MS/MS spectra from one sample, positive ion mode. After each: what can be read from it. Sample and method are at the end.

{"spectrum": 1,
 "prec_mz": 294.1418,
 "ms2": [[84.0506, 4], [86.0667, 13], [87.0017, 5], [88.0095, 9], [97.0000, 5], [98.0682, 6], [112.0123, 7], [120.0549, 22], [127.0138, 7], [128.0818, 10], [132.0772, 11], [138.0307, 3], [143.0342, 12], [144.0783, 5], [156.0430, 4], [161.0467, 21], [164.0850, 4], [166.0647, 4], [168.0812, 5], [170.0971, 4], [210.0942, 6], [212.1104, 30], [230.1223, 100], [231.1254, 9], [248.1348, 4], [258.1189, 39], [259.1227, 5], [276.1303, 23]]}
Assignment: Mass differences fit H2O to 276.1303, 2 H2O to 258.1189. Small ions: 128.0818 C5H10N3O+. No formula scored well. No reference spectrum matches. RT = 0.4 min

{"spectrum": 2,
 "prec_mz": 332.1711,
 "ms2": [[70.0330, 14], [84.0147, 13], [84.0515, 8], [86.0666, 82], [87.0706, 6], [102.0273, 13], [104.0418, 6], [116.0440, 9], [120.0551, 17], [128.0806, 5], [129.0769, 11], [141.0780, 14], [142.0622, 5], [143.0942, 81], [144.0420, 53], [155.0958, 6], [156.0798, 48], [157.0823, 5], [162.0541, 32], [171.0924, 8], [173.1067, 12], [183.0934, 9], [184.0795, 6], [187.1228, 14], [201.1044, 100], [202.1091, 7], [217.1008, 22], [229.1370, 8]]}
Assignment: Small ions: 173.1067 C11H13N2+, 120.0551 C6H6N3+. No formula scored well. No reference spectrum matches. RT = 2.1 min

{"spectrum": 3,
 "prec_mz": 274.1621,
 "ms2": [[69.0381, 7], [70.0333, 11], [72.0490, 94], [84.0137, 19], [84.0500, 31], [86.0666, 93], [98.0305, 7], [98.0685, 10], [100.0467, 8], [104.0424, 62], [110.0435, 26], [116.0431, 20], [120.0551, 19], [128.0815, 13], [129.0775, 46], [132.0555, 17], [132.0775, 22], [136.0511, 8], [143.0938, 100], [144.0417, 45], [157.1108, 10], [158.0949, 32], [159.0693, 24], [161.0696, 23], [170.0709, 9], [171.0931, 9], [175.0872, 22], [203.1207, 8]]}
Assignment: Small ions: 128.0815 C5H10N3O+, 120.0551 C6H6N3+. No formula scored well. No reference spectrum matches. RT = 0.8 min

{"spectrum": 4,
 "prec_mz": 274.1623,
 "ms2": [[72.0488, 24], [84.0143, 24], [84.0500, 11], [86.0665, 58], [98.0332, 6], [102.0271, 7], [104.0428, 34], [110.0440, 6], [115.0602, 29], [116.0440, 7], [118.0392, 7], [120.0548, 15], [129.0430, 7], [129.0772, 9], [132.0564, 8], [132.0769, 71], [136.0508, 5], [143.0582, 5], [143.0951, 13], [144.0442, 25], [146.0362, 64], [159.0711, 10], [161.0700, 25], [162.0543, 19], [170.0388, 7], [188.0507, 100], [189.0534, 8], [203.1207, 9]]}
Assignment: Small ions: 120.0548 C6H6N3+. No formula scored well. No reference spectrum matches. RT = 1.4 min

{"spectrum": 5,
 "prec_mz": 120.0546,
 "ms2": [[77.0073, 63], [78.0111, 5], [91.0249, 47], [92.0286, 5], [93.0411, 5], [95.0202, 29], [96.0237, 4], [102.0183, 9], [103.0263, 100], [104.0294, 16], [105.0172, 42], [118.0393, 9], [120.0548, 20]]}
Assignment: Small ions: 118.0393 C6H4N3+. No formula scored well. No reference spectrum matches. RT = 0.5 min

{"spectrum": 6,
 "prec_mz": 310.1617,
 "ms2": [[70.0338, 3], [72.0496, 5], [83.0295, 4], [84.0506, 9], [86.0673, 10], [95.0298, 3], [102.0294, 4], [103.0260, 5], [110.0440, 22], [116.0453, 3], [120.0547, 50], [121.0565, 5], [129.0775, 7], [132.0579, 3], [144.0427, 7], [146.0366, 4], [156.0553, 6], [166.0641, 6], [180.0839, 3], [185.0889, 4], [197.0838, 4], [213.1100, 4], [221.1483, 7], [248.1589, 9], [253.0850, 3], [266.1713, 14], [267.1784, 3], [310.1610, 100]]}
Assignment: Mass differences fit CO2 to 266.1713. Small ions: 156.0553 C9H6N3+. No formula scored well. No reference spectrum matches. RT = 1.7 min

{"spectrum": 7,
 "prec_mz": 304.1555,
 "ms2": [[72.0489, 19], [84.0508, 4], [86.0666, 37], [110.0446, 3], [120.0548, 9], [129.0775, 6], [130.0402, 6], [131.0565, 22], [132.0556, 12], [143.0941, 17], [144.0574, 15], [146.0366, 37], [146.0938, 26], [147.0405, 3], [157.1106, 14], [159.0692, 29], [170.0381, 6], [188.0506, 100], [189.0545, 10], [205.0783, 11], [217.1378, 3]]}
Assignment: Small ions: 132.0556 C7H6N3+, 120.0548 C6H6N3+. No formula scored well. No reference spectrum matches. RT = 2.4 min

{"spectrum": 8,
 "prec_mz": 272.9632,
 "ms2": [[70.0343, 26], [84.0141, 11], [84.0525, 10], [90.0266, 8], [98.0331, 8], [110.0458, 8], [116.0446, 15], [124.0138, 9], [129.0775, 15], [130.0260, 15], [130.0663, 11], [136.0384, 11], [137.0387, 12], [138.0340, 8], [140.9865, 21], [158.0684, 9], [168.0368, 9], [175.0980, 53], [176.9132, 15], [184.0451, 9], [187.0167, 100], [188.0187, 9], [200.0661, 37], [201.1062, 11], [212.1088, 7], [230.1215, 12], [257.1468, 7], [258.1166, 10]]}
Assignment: No formula scored well. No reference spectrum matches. RT = 0.3 min

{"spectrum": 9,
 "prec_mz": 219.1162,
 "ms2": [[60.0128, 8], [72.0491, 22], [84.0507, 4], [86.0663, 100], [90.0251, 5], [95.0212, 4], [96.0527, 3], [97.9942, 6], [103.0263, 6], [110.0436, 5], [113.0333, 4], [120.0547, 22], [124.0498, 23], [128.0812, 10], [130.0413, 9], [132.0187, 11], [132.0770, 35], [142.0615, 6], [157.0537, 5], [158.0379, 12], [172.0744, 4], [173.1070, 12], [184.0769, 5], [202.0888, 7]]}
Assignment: No formula scored well. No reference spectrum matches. RT = 0.5 min

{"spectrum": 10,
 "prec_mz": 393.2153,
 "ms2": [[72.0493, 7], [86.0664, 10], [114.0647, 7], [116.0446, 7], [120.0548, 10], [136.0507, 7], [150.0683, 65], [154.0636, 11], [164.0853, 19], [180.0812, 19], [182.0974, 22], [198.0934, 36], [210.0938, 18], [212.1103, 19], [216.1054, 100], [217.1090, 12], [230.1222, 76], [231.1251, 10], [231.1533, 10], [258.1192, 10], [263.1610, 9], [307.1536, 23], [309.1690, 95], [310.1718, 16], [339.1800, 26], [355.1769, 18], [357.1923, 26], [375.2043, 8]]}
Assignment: Mass differences fit 2 H2O to 357.1923. Small ions: 120.0548 C6H6N3+. No formula scored well. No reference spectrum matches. RT = 1.3 min

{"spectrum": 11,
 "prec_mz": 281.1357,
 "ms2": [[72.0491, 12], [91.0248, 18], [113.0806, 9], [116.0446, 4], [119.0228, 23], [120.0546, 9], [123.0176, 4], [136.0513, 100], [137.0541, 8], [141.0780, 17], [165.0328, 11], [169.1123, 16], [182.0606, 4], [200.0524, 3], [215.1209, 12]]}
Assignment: Ion formula probably C11H17N6O3+. RT = 0.6 min.
Assigned peaks: 136.0513 C6H6N3O+

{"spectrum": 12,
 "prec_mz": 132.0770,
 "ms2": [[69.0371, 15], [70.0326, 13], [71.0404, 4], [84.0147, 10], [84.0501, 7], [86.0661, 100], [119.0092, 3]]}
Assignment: Composition C4H10N3O2+; not identified further. A better scan would help confirm this. Much of the strong signal is not assigned to this ion. RT = 0.3 min

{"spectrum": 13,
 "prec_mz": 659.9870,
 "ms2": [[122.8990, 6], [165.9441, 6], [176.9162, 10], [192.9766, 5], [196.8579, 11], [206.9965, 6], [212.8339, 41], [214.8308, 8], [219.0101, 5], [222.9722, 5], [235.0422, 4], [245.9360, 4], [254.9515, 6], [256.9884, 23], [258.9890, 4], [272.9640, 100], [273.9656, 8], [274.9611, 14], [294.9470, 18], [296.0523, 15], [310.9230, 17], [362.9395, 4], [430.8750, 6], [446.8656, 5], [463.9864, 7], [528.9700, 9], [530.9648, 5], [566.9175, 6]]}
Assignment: Reads as inorganic or metal-containing ion. RT = 0.2 min

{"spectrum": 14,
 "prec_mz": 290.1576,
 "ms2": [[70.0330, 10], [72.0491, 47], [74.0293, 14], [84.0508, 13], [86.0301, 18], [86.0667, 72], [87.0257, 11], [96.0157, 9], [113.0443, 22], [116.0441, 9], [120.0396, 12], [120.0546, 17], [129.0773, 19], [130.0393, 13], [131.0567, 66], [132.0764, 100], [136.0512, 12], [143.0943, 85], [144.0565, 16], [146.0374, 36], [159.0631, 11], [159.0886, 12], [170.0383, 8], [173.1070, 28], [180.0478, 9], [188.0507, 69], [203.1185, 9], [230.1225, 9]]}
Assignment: No formula scored well. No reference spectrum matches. RT = 1.1 min

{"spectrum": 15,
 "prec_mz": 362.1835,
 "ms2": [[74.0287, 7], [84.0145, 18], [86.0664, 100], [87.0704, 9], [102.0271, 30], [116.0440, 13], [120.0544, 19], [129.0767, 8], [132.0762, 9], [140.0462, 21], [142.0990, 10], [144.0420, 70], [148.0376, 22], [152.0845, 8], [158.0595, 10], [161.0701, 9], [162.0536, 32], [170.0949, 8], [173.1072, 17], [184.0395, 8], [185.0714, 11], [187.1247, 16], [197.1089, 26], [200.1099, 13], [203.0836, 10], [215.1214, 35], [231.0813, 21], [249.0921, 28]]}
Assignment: Small ions: 173.1072 C11H13N2+. No formula scored well. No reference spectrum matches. RT = 1.1 min

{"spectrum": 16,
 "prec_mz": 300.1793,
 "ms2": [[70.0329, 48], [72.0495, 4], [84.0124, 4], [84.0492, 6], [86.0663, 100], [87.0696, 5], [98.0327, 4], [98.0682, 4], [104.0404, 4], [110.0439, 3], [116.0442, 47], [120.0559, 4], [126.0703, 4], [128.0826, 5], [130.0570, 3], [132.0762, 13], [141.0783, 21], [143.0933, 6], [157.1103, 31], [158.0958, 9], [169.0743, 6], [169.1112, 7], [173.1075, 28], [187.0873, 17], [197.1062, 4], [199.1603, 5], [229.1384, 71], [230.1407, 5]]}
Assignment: Small ions: 173.1075 C11H13N2+, 158.0958 C11H12N+. No formula scored well. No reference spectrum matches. RT = 1.8 min

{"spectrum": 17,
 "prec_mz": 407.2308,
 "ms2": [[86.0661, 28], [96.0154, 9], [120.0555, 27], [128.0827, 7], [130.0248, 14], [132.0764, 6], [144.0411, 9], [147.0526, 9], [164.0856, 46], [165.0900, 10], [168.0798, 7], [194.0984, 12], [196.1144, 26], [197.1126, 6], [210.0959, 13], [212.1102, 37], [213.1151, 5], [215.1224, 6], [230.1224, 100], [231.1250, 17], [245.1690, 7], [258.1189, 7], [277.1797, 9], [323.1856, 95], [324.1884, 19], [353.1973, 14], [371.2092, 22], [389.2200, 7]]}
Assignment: Mass differences fit 2 H2O to 371.2092, 3 H2O to 353.1973. Small ions: 120.0555 C6H6N3+. No formula scored well. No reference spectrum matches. RT = 2.0 min

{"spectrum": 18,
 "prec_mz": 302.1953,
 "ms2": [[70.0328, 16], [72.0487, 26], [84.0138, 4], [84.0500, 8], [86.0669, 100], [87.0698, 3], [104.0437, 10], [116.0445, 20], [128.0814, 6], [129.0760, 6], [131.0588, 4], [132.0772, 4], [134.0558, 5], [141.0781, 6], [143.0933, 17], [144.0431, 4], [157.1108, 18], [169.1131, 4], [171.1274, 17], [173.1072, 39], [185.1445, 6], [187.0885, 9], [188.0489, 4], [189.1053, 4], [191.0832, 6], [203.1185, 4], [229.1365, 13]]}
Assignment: Small ions: 128.0814 C5H10N3O+. No formula scored well. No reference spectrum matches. RT = 1.7 min

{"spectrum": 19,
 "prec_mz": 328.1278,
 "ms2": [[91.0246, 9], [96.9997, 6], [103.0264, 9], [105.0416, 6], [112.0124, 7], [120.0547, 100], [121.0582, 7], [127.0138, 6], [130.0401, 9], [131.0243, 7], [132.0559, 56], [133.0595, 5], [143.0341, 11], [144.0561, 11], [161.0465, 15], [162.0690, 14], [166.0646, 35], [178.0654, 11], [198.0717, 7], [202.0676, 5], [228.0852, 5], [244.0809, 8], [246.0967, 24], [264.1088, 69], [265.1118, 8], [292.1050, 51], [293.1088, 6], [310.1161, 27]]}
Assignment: Mass differences fit H2O to 310.1161, 2 H2O to 292.1050. Ranked ion formulas (unconfirmed): C15H19N3NaO4+ (score 0.15, explains 83%). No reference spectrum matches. RT = 0.5 min

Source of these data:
Organism: Tricholoma portentosum
MS platform: impact HD
Study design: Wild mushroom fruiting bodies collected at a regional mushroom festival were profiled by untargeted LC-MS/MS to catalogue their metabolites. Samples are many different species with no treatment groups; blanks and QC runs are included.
Run details: setting: wild collected, mushroom festival, rural; material: mushroom fruiting body tissue; extract: methanol
Study: Mount Pisgah Mushrooms 2019 Samples
MassIVE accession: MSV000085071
